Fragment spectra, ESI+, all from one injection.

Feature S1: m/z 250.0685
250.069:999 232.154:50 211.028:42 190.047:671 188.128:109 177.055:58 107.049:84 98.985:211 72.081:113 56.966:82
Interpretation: Best ion formula, uncertain: C10H13NNaO5+. Estimated probability 0.69. CE 27.5.
Annotated peaks: 72.081: C4H10N+; 107.049: C7H7O+; 177.055: C10H9O3+; 190.047: C8H9NNaO3+; 250.069: precursor

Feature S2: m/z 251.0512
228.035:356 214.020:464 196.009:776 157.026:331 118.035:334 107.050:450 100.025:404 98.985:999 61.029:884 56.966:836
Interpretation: Fragments with one fitting formula: 107.050 C7H7O+. CE 27.5.

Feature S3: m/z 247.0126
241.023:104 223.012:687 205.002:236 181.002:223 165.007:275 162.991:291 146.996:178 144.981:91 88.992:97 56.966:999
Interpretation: Likely calcium adduct ion: CaC7H11O7+. Estimated probability 0.93. CE 27.5.

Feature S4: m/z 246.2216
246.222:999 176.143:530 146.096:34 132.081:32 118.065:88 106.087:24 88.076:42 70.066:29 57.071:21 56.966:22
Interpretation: Likely formula C17H27N ([M+H]+, ion C17H28N+). Estimated probability 0.89. CE 27.5.
Annotated peaks: 70.066: C4H8N+; 118.065: C8H8N+; 132.081: C9H10N+; 146.096: C10H12N+; 176.143: C12H18N+; 246.222: precursor

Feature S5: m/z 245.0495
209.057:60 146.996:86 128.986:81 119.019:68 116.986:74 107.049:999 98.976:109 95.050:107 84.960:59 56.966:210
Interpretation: Fragments with one fitting formula: 107.049 C7H7O+, 95.050 C6H7O+. CE 27.5.

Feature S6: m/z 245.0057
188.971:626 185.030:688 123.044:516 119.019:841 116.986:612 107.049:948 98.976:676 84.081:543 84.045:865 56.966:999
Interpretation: Not annotated. CE 27.5.

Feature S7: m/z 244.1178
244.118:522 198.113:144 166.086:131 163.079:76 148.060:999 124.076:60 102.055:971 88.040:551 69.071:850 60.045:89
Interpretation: Likely formula C11H17NO5 ([M+H]+, ion C11H18NO5+). Likely class: Carboxylic acids and derivatives. Estimated probability 0.75. CE 27.5.
Annotated peaks: 60.045: C2H6NO+; 69.071: C5H9+; 88.040: C3H6NO2+; 102.055: C4H8NO2+; 124.076: C7H10NO+; 148.060: C5H10NO4+; 166.086: C9H12NO2+; 198.113: C10H16NO3+; 244.118: precursor

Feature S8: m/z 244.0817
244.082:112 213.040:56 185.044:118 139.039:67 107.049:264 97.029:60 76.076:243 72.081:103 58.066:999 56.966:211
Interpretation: Fragments with one fitting formula: 139.039 C7H7O3+, 107.049 C7H7O+. CE 27.5.

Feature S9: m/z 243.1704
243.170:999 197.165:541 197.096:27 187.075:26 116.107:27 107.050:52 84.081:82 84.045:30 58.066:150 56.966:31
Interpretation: Likely formula C12H22N2O3 ([M+H]+, ion C12H23N2O3+). Estimated probability 0.84. CE 27.5.
Annotated peaks: 58.066: C3H8N+; 84.045: C4H6NO+; 84.081: C5H10N+; 107.050: C7H7O+; 116.107: C6H14NO+; 197.165: C11H21N2O+; 243.170: precursor

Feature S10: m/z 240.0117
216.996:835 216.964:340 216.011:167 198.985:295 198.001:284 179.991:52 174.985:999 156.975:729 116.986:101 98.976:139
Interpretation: Reads as inorganic or metal-containing ion. Estimated probability 0.80. CE 27.5.

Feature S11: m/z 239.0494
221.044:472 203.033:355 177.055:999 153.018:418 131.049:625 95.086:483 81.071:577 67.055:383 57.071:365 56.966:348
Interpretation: Unknown. CE 27.5.

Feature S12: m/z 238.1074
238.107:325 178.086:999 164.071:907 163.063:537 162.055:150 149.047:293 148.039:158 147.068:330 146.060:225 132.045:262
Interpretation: Likely formula C12H15NO4 ([M+H]+, ion C12H16NO4+). Estimated probability 0.72. CE 27.5.
Annotated peaks: 132.045: C8H6NO+; 146.060: C9H8NO+; 147.068: C9H9NO+•; 148.039: C8H6NO2+; 149.047: C8H7NO2+•; 162.055: C9H8NO2+; 163.063: C9H9NO2+•; 164.071: C9H10NO2+; 178.086: C10H12NO2+; 238.107: precursor

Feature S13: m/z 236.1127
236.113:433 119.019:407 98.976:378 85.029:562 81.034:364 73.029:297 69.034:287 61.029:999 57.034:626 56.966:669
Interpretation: No confident match or formula. CE 27.5.

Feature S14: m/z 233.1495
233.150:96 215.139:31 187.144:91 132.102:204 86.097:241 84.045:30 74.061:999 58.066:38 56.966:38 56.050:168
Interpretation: Likely formula C10H20N2O4 ([M+H]+, ion C10H21N2O4+). Likely class: Carboxylic acids and derivatives. Estimated probability 0.99. CE 27.5.
Possible structures for C10H20N2O4 [M+H]+ (probability): Threonylleucine, CC(C)CC(NC(=O)C(N)C(C)O)C(=O)O: 0.30; Thr-Ile, CCC(C)C(NC(=O)C(N)C(C)O)C(=O)O: 0.10; none of these: 0.60
Annotated peaks: 56.050: C3H6N+; 74.061: C3H8NO+; 86.097: C5H12N+; 132.102: C6H14NO2+; 187.144: C9H19N2O2+; 233.150: precursor

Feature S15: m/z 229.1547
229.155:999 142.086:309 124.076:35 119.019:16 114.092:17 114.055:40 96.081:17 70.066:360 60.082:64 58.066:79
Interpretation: [M]+ of C11H21N2O3; best candidate, uncertain: Tmap, CC(C(=O)N1CCCC1C(=O)[O-])[N+](C)(C)C. Likely class: Carboxylic acids and derivatives. Estimated probability 0.69. CE 27.5.
Possible structures for C11H20N2O3 [M]+ (probability): Tmap, CC(C(=O)N1CCCC1C(=O)[O-])[N+](C)(C)C: 0.69; none of these: 0.31
Annotated peaks: 58.066: C3H8N+; 60.082: C3H10N+; 70.066: C4H8N+; 96.081: C6H10N+; 114.055: C5H8NO2+; 114.092: C6H12NO+; 124.076: C7H10NO+; 142.086: C7H12NO2+; 229.155: precursor

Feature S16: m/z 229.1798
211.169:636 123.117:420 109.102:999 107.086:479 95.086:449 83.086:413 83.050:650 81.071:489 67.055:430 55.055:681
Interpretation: Likely formula C13H24O3 ([M+H]+, ion C13H25O3+). Estimated probability 0.85. CE 27.5.
Annotated peaks: 55.055: C4H7+; 67.055: C5H7+; 81.071: C6H9+; 83.050: C5H7O+; 83.086: C6H11+; 95.086: C7H11+; 107.086: C8H11+; 109.102: C8H13+; 123.117: C9H15+; 211.169: C13H23O2+

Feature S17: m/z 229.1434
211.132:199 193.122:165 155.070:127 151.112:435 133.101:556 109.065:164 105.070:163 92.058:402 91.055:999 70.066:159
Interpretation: Losses from the precursor: H2O to 211.132, 2 H2O to 193.122. Fragments with one fitting formula: 155.070 C8H11O3+, 151.112 C10H15O+. CE 27.5.

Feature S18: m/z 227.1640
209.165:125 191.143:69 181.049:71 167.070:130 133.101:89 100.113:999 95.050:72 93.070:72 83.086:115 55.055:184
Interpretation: Likely formula C13H22O3 ([M+H]+, ion C13H23O3+). Some main peaks are unassigned, so the spectrum may be mixed. CE 27.5.

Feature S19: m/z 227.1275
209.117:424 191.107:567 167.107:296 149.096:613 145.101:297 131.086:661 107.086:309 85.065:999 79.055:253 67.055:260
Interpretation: Likely 12-hydroxyjasmonic acid, O=C(O)CC1CCC(=O)C1CC=CCCO (C12H18O4, [M+H]+). Likely class: Fatty Acyls. Estimated probability 0.88. CE 27.5.
Possible structures for C12H18O4 [M+H]+ (probability): 12-hydroxyjasmonic acid, O=C(O)CC1CCC(=O)C1CC=CCCO: 0.88; 5-[2-(5-acetyloxolan-2-yl)ethyl]oxolan-2-one, CC(=O)C1CCC(CCC2CCC(=O)O2)O1: 0.03; none of these: 0.09
Annotated peaks: 67.055: C5H7+; 79.055: C6H7+; 85.065: C5H9O+; 107.086: C8H11+; 131.086: C10H11+; 145.101: C11H13+; 149.096: C10H13O+; 167.107: C10H15O2+; 191.107: C12H15O2+; 209.117: C12H17O3+

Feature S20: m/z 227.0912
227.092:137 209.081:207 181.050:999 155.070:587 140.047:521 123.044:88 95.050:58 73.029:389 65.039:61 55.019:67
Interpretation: [M+H]+ of C11H14O5; best candidate, uncertain: COc1cc(C(=O)CCO)cc(OC)c1O. Estimated probability 0.67. CE 27.5.
Possible structures for C11H14O5 [M+H]+ (probability): COc1cc(C(=O)CCO)cc(OC)c1O: 0.67; none of these: 0.33
Annotated peaks: 55.019: C3H3O+; 65.039: C5H5+; 73.029: C3H5O2+; 95.050: C6H7O+; 123.044: C7H7O2+; 140.047: C7H8O3+•; 155.070: C8H11O3+; 181.050: C9H9O4+; 209.081: C11H13O4+; 227.092: precursor

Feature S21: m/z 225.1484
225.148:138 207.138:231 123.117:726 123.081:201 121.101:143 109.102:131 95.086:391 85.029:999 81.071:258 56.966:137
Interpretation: Likely formula C13H20O3 ([M+H]+, ion C13H21O3+). Estimated probability 0.89. CE 27.5.
Annotated peaks: 81.071: C6H9+; 85.029: C4H5O2+; 95.086: C7H11+; 109.102: C8H13+; 121.101: C9H13+; 123.081: C8H11O+; 123.117: C9H15+; 207.138: C13H19O2+; 225.148: precursor

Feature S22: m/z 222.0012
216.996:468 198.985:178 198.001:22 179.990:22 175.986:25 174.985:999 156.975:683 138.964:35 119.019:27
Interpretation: Reads as inorganic or metal-containing ion. Estimated probability 0.80. CE 27.5.

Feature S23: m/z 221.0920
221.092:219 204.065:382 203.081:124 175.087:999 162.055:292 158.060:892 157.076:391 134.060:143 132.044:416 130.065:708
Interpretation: [M+H]+ of C11H12N2O3; best candidate, uncertain: Oxindolylalanine, NC(CC1C(=O)Nc2ccccc21)C(=O)O. Estimated probability 0.62. CE 27.5.
Possible structures for C11H12N2O3 [M+H]+ (probability): Oxindolylalanine, NC(CC1C(=O)Nc2ccccc21)C(=O)O: 0.62; O=C(O)C1CC2c3ccccc3NOC2N1: 0.04; 2-(3-amino-2-oxo-3,4-dihydro-1H-quinolin-4-yl)acetic acid, NC1C(=O)Nc2ccccc2C1CC(=O)O: 0.04; O=C(O)C1CC2(O)c3ccccc3NC2N1: 0.03; none of these: 0.27
Annotated peaks: 130.065: C9H8N+; 132.044: C8H6NO+; 134.060: C8H8NO+; 157.076: C10H9N2+; 158.060: C10H8NO+; 162.055: C9H8NO2+; 175.087: C10H11N2O+; 203.081: C11H11N2O2+; 204.065: C11H10NO3+; 221.092: precursor

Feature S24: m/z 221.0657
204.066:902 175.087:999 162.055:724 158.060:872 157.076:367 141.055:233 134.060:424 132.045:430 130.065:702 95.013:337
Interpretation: Best ion formula, uncertain: C8H13O7+. The call may need more than this one scan. Some main peaks are unassigned, so the spectrum may be mixed. CE 27.5.

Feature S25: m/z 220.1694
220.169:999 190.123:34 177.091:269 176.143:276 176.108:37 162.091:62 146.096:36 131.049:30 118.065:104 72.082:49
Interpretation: Likely formula C14H21NO ([M+H]+, ion C14H22NO+). Estimated probability 0.83. CE 27.5.
Annotated peaks: 72.082: C4H10N+; 118.065: C8H8N+; 146.096: C10H12N+; 162.091: C10H12NO+; 176.108: C11H14NO+; 176.143: C12H18N+; 190.123: C12H16NO+; 220.169: precursor

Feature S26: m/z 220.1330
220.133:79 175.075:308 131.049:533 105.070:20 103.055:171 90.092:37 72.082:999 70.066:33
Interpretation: Likely 1-(dimethylamino)ethyl 3-phenylprop-2-enoate, CC(OC(=O)C=Cc1ccccc1)N(C)C (C13H17NO2, [M+H]+). Likely class: Cinnamic acids and derivatives. Estimated probability 0.72. CE 27.5.
Possible structures for C13H17NO2 [M+H]+ (probability): 1-(dimethylamino)ethyl 3-phenylprop-2-enoate, CC(OC(=O)C=Cc1ccccc1)N(C)C: 0.72; 2-(dimethylamino)ethyl (E)-3-phenylprop-2-enoate, CN(C)CCOC(=O)C=Cc1ccccc1: 0.07; none of these: 0.21
Annotated peaks: 72.082: C4H10N+; 103.055: C8H7+; 131.049: C9H7O+; 175.075: C11H11O2+; 220.133: precursor

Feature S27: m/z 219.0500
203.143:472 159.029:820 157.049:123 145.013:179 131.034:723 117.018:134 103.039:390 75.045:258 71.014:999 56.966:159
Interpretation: Likely formula C8H10O7 ([M+H]+, ion C8H11O7+). Estimated probability 0.88. CE 27.5.
Annotated peaks: 71.014: C3H3O2+; 75.045: C3H7O2+; 103.039: C4H7O3+; 117.018: C4H5O4+; 131.034: C5H7O4+; 145.013: C5H5O5+; 157.049: C7H9O4+; 159.029: C6H7O5+

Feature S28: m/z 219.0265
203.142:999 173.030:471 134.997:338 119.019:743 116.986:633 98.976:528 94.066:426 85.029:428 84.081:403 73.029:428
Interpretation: Unknown. CE 27.5.

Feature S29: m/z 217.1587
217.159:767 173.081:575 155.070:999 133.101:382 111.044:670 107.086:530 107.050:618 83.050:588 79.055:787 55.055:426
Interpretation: Ion formula C15H21O+; adduct and structure open. Estimated probability 1.00. CE 27.5.
Annotated peaks: 55.055: C4H7+; 79.055: C6H7+; 83.050: C5H7O+; 107.050: C7H7O+; 107.086: C8H11+; 133.101: C10H13+; 217.159: precursor

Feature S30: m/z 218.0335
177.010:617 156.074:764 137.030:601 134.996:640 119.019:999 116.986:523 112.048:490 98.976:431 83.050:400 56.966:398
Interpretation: Unknown. CE 27.5.

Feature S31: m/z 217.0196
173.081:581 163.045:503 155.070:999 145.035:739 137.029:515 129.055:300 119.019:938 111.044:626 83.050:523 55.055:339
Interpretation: Unknown. CE 27.5.

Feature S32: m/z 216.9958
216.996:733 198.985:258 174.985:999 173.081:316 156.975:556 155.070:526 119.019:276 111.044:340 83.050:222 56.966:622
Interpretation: Losses from the precursor: H2O to 198.985, C2H2O to 174.985, C2H4O2 to 156.975, H3PO4 to 119.019. CE 27.5.

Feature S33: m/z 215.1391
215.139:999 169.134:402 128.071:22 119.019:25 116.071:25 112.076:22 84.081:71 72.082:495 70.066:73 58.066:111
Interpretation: Likely formula C10H18N2O3 ([M+H]+, ion C10H19N2O3+). Likely class: Carboxylic acids and derivatives. Estimated probability 0.73. CE 27.5.
Annotated peaks: 58.066: C3H8N+; 70.066: C4H8N+; 72.082: C4H10N+; 84.081: C5H10N+; 112.076: C6H10NO+; 116.071: C5H10NO2+; 128.071: C6H10NO2+; 169.134: C9H17N2O+; 215.139: precursor

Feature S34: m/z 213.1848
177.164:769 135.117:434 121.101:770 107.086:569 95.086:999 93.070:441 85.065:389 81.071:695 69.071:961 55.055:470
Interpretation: Likely formula C13H24O2 ([M+H]+, ion C13H25O2+). Estimated probability 0.90. CE 27.5.
Annotated peaks: 55.055: C4H7+; 69.071: C5H9+; 81.071: C6H9+; 85.065: C5H9O+; 93.070: C7H9+; 95.086: C7H11+; 107.086: C8H11+; 135.117: C10H15+; 177.164: C13H21+

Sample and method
Species named by the depositors: Cheniella glauca
MS platform: Q Exactive
Dataset: Reference metabolome of Cheniella glauca, several tissues, redundant spectra removed
